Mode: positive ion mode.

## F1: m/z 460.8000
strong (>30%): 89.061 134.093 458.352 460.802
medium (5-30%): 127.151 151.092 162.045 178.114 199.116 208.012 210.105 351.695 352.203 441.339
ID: Fragments with one fitting formula: 89.061 C4H9O2+. Retention 430 s.

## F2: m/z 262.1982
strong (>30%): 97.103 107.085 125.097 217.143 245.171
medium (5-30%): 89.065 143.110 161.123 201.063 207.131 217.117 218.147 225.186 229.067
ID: Best ion formula, uncertain: C13H28NO4+. This ion alone may not settle the call. Retention 339 s.

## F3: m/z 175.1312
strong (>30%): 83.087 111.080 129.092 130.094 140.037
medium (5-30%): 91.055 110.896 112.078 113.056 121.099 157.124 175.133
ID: Best ion formula, uncertain: C9H19O3+. This scan alone may not settle the call. Confidence 0.66. Retention 210 s.
Annotated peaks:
m/z 83.087 C6H11+ (loss of C3H8O3)
m/z 91.055 C7H7+ (loss of C2H12O3)
m/z 111.080 C7H11O+ (loss of C2H8O2)
m/z 129.092 C7H13O2+ (loss of C2H6O)
m/z 157.124 C9H17O2+ (loss of H2O)
m/z 175.133 precursor

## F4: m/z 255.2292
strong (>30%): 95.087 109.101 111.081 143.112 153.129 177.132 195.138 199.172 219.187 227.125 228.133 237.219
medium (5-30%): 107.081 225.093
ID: Composition C16H31O2+; not identified further. This scan alone may not settle the call. Some main peaks are unassigned, so the spectrum may be mixed. Retention 267 s.

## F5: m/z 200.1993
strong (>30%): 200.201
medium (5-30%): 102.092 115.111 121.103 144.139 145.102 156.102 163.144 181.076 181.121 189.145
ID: Best ion formula, uncertain: C12H26NO+. This scan alone may not settle the call. Retention 336 s.

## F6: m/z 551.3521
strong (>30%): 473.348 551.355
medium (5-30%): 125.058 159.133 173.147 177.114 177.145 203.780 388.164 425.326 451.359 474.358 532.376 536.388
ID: No confident match or formula. Retention 387 s.

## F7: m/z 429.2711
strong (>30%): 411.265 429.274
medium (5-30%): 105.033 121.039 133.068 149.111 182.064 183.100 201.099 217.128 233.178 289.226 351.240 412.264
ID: No annotation. Retention 357 s.

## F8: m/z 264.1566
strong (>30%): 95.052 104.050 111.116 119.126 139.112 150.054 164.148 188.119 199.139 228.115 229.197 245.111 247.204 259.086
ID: Fragments with one fitting formula: 111.116 C8H15+. Retention 294 s.

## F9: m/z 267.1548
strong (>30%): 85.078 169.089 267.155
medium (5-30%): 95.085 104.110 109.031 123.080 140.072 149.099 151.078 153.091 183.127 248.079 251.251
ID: Fragments with one fitting formula: 85.078 C4H9N2+. Retention 253 s.

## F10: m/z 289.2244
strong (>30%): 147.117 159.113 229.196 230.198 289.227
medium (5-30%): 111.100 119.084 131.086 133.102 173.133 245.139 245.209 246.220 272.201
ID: Losses from the precursor: HNCO to 246.220. Retention 260 s.

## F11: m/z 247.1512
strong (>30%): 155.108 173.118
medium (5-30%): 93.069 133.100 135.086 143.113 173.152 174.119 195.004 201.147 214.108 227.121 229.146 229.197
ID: Best ion formula, uncertain: C12H23O5+. This scan alone may not settle the call. Retention 237 s.

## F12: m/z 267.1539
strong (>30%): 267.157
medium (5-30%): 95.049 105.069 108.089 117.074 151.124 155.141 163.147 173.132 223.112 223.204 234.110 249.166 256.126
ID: Fragments with one fitting formula: 151.124 C9H15N2+. Retention 303 s.

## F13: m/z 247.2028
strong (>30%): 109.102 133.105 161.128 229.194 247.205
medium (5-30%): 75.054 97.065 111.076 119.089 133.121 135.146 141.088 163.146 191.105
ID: Losses from the precursor: H2O to 229.194. Fragments with one fitting formula: 133.121 C7H17O2+, 109.102 C8H13+, 75.054 C2H7N2O+. Retention 344 s.

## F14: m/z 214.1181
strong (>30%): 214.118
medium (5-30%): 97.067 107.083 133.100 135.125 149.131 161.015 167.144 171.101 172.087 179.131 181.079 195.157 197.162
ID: Best ion formula, uncertain: C12H17NNaO+. This ion alone may not settle the call. Retention 252 s.

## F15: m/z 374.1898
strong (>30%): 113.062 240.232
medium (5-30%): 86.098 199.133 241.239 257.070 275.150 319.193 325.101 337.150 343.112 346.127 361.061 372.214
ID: Fragments with one fitting formula: 86.098 C5H12N+. Retention 276 s.

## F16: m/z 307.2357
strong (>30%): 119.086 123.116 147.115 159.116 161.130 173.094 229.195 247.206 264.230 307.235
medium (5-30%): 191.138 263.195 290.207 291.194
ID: Losses from the precursor: HNCO to 264.230. Ranked ion formulas (unconfirmed): C18H31N2O2+ 0.62. If C18H31N2O2+: main product ions: 264.230 C17H30NO+, 247.206 C17H27O+, 229.195 C17H25+, 161.130 C7H17N2O2+, 159.116 C12H15+, 147.115 C11H15+, 123.116 C9H15+, 119.086 C9H11+. Retention 265 s.

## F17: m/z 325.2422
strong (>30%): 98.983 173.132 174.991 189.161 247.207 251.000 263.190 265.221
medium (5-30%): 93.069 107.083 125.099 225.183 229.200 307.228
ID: Losses from the precursor: C2H4O2 to 265.221. Retention 297 s.

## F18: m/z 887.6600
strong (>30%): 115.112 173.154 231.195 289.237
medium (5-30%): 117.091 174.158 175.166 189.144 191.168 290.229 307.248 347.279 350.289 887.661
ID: Best ion formula, uncertain: C46H95O15+. Likely class: Organooxygen compounds. Confidence 0.64. Retention 469 s.
Annotated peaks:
m/z 115.112 C7H15O+
m/z 117.091 C6H13O2+
m/z 173.154 C10H21O2+
m/z 231.195 C13H27O3+
m/z 289.237 C16H33O4+
m/z 307.248 C16H35O5+
m/z 347.279 C19H39O5+
m/z 887.661 precursor
Possible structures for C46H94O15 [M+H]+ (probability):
CCCCOCC(C)OCC(C)OCC(C)OCC(C)OCC(C)OCC(C)OCC(C)OCC(C)OCC(C)OCC(C)OCC(C)OCC(C)OCC(C)OCC(C)O, p=0.37
CCCCOC(C)COC(C)COC(C)COC(C)COC(C)COC(C)COC(C)COC(C)COC(C)COC(C)COC(C)COC(C)COC(C)COC(C)CO, p=0.14
something else, p=0.49

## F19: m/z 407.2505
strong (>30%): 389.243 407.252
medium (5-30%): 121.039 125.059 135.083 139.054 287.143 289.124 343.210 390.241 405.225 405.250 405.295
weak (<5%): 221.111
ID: Losses from the precursor: H2O to 389.243. Retention 305 s.

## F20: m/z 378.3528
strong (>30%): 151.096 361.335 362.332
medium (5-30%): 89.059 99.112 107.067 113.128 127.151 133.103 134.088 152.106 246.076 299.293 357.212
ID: Best ion formula, uncertain: C21H48NO4+. This scan alone may not settle the call. Some main peaks are unassigned, so the spectrum may be mixed. Retention 464 s.

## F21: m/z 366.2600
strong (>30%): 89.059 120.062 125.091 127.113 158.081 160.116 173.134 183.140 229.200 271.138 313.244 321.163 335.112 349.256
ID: Best ion formula, uncertain: C21H36NO4+. This scan alone may not settle the call. Some main peaks are unassigned, so the spectrum may be mixed. Retention 331 s.

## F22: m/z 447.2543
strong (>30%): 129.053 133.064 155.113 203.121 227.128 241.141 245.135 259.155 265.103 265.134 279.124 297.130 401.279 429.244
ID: Best ion formula, uncertain: C22H39O9+. This scan alone may not settle the call. Some main peaks are unassigned, so the spectrum may be mixed. Retention 272 s.

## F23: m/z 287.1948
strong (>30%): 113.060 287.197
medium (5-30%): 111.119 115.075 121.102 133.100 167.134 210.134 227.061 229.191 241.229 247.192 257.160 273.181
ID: Fragments with one fitting formula: 121.102 C9H13+. Ranked ion formulas (unconfirmed): C14H27N2O4+ 0.13. Retention 337 s.

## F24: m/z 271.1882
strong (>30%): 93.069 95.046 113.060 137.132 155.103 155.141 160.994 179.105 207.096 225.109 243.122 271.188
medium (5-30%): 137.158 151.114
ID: No confident match or formula. Retention 279 s.

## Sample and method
Organism or sample type: Homo sapiens
Mass spectrometer: maXis
Preparation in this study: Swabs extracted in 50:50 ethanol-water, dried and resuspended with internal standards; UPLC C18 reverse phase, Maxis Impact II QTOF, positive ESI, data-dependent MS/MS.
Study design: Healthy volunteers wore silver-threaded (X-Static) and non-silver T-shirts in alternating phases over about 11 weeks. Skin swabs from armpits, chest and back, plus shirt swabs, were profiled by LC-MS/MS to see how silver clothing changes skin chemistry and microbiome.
Material: skin swab, chest
Clinical group: healthy
Time: Week 3
Method: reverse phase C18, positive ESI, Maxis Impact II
Study: Lululemon clothes study
